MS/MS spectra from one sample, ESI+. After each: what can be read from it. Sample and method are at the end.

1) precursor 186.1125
Intense (> 50 %): m/z 86.0965 [C5H12N+]
Moderate (15–50 %): m/z 101.0234 [C4H5O3+ (loss of C5H11N)]
Faint (≤ 15 %): m/z 55.9348 / 84.0809 [C5H10N+] / 84.9598 / 102.9702 / 107.0254 / 121.0229 / 126.0548 [C6H8NO2+ (loss of C3H8O)] / 129.1022 / 130.0285 / 163.9399 / 177.0222 / 181.9509
Call: C9H16NO3+; most likely C9H15NO3 as [M+H]+. No structure assigned. Likely class: Carboxylic acids and derivatives. Confidence 0.82. Observed at 2.3 min.

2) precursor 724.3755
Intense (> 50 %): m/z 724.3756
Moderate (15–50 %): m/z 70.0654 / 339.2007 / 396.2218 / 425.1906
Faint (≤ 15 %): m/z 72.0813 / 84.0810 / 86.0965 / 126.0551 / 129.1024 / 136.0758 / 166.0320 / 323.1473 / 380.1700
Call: Low-mass fragments fit 136.0758 C8H10NO+, 129.1024 C6H13N2O+, 126.0551 C6H8NO2+, 86.0965 C5H12N+, 84.0810 C5H10N+, 72.0813 C4H10N+, 70.0654 C4H8N+. Possible markers: 86.0965 (leucine or isoleucine immonium), 70.0654 (proline immonium). Observed at 2.7 min.

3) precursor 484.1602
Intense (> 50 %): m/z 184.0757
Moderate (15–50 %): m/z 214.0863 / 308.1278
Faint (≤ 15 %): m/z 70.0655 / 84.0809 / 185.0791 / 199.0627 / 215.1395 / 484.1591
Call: Losses from the precursor: C6H8O6 to 308.1278. Low-mass fragments fit 70.0655 C4H8N+. Observed at 1.6 min.

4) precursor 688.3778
Intense (> 50 %): m/z 129.1022 [C6H13N2O+] / 159.0917 [C10H11N2+]
Moderate (15–50 %): m/z 70.0654 [C4H8N+] / 84.0807 [C5H10N+] / 186.1238 [C8H16N3O2+]
Faint (≤ 15 %): m/z 72.0811 [C4H10N+] / 86.0965 [C5H12N+] / 130.0657 [C9H8N+] / 187.0862 [C11H11N2O+] / 227.0815 [C13H11N2O2+] / 303.2031 / 372.2038 [C19H26N5O3+] / 386.1830 [C19H24N5O4+] / 613.3442 [C30H45N8O6+ (loss of C2H5NO2)]
Call: Tentative composition C32H50N9O8+. Confidence 0.55. Observed at 2.4 min.

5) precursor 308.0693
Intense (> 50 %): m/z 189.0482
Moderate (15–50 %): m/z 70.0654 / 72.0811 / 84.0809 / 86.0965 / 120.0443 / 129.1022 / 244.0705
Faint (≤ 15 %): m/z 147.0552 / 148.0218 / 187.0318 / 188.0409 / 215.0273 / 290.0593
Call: Losses from the precursor: H2O to 290.0593. Tentative formulas, best first: C13H14N3O4S+ 0.83. If right, neutral C13H13N3O4S, [M+H]+. Assuming C13H14N3O4S+: main product ions: 290.0593 C13H12N3O3S+, 215.0273 C11H7N2OS+, 189.0482 C10H9N2S+, 187.0318 C10H7N2S+, 148.0218 C8H6NS+, 147.0552 C8H7N2O+, 120.0443 C7H6NO+, 84.0809 C5H10N+, 70.0654 C4H8N+. Observed at 1.9 min.

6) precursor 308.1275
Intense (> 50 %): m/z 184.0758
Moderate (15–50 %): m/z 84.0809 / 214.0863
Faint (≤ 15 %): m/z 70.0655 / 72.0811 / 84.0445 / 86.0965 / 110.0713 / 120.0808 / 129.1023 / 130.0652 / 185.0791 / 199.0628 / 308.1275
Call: Tentative formulas, best first: C19H18NO3+ 0.82; C11H22N3O5S+ 0.10. If right, neutral C19H17NO3, [M+H]+. Assuming C19H18NO3+: main product ions: 214.0863 C13H12NO2+, 184.0758 C12H10NO+, 130.0652 C9H8N+, 84.0809 C5H10N+, 72.0811 C4H10N+, 70.0655 C4H8N+. Observed at 2.6 min.

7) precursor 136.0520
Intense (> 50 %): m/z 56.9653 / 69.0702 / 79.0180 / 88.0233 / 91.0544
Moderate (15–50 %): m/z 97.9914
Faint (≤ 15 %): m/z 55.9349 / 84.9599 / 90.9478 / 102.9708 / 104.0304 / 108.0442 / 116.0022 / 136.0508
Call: Low-mass fragments fit 108.0442 C6H6NO+, 91.0544 C7H7+, 79.0180 C5H3O+, 69.0702 C5H9+. Possible markers: 91.0544 (benzyl or tropylium). Observed at 1.6 min.

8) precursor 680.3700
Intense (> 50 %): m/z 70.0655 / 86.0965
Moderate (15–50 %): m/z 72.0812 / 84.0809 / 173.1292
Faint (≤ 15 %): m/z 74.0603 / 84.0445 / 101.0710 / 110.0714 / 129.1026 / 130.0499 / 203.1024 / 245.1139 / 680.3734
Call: Low-mass fragments fit 130.0499 C5H8NO3+, 129.1026 C6H13N2O+, 110.0714 C5H8N3+, 101.0710 C4H9N2O+, 86.0965 C5H12N+, 84.0809 C5H10N+, 84.0445 C4H6NO+, 74.0603 C3H8NO+, 72.0812 C4H10N+, 70.0655 C4H8N+. Possible markers: 86.0965 (leucine or isoleucine immonium), 84.0809 (lysine or pipecolate immonium), 70.0655 (proline immonium). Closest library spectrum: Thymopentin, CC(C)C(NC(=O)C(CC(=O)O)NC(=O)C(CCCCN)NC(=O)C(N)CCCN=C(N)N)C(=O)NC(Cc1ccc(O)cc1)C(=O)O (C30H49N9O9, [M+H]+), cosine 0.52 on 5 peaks; too weak to name it. Observed at 2.4 min.

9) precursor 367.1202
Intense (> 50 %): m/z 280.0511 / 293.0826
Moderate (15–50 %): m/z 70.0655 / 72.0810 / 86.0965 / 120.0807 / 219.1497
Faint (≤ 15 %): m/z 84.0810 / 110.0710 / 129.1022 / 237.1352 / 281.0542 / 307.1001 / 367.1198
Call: Low-mass fragments fit 129.1022 C6H13N2O+, 120.0807 C8H10N+, 110.0710 C5H8N3+, 86.0965 C5H12N+, 84.0810 C5H10N+, 72.0810 C4H10N+, 70.0655 C4H8N+. Possible markers: 120.0807 (phenylalanine immonium), 86.0965 (leucine or isoleucine immonium), 70.0655 (proline immonium). Observed at 1.7 min.

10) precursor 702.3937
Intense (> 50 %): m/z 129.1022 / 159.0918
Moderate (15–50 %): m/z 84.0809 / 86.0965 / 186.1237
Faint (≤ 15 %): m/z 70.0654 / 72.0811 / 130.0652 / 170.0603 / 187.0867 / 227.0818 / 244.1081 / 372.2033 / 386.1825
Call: Low-mass fragments fit 159.0918 C10H11N2+, 130.0652 C9H8N+, 129.1022 C6H13N2O+, 86.0965 C5H12N+, 84.0809 C5H10N+, 72.0811 C4H10N+, 70.0654 C4H8N+. Possible markers: 159.0918 (tryptophan immonium), 86.0965 (leucine or isoleucine immonium), 84.0809 (lysine or pipecolate immonium). Observed at 2.7 min.

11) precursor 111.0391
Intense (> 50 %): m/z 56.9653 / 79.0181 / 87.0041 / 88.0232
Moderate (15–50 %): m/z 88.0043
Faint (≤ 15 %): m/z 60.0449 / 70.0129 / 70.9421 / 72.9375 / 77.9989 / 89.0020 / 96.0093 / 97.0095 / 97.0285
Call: Low-mass fragments fit 60.0449 C2H6NO+. Observed at 1.8 min.

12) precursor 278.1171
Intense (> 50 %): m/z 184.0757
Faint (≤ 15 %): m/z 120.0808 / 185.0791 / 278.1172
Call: Tentative formulas, best first: C18H16NO2+ 0.80; C10H20N3O4S+ 0.16. If right, neutral C18H15NO2, [M+H]+. Assuming C18H16NO2+: peaks explained: 184.0757 C12H10NO+, 120.0808 C8H10N+. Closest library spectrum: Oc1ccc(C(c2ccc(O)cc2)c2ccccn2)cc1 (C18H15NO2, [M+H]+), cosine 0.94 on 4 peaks; too weak to name it. Observed at 2.4 min.

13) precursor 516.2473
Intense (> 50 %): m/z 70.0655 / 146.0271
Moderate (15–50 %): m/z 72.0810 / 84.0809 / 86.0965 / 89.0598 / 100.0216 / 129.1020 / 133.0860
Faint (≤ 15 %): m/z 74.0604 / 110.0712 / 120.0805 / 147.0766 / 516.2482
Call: Low-mass fragments fit 147.0766 C5H11N2O3+, 133.0860 C6H13O3+, 120.0805 C8H10N+, 110.0712 C5H8N3+, 89.0598 C4H9O2+, 86.0965 C5H12N+, 84.0809 C5H10N+, 74.0604 C3H8NO+, 72.0810 C4H10N+, 70.0655 C4H8N+. Possible markers: 133.0860 (polyethylene glycol unit), 89.0598 (polyethylene glycol unit), 86.0965 (leucine or isoleucine immonium). Observed at 2.6 min.

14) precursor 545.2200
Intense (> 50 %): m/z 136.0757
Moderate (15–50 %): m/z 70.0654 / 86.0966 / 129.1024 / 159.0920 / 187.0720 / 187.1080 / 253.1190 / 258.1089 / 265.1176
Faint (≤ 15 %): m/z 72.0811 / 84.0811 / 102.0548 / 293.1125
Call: Low-mass fragments fit 159.0920 C10H11N2+, 136.0757 C8H10NO+, 129.1024 C6H13N2O+, 102.0548 C4H8NO2+, 86.0966 C5H12N+, 84.0811 C5H10N+, 72.0811 C4H10N+, 70.0654 C4H8N+. Possible markers: 159.0920 (tryptophan immonium), 136.0757 (tyrosine immonium), 86.0966 (leucine or isoleucine immonium). Tentative formulas, best first: C21H33N6O11+ 0.13; C20H37N2O15+ 0.09. Observed at 2.0 min.

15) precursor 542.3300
Intense (> 50 %): m/z 72.0811 [C4H10N+]
Moderate (15–50 %): m/z 70.0655 [C4H8N+] / 86.0965 [C5H12N+] / 143.1180 [C7H15N2O+] / 156.0768 [C6H10N3O2+] / 171.1129 [C8H15N2O2+]
Faint (≤ 15 %): m/z 55.0547 [C4H7+] / 73.0843 / 110.0712 [C5H8N3+] / 187.0713 [C7H11N2O4+] / 215.1393 [C10H19N2O3+] / 216.0983 / 227.1142 [C9H15N4O3+] / 286.1393 [C12H20N3O5+]
Call: Tentative composition C24H44N7O7+. Another ion of the same compound would help confirm this. Confidence 0.63. Observed at 2.6 min.

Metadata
Species: Homo sapiens
Instrument: Q Exactive
Preparation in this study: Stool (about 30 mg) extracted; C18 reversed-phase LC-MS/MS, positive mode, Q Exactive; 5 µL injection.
Clinical group: inflammatory bowel disease
Method: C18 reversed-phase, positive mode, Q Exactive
Material: feces
Title: SEED - Hyperbaric
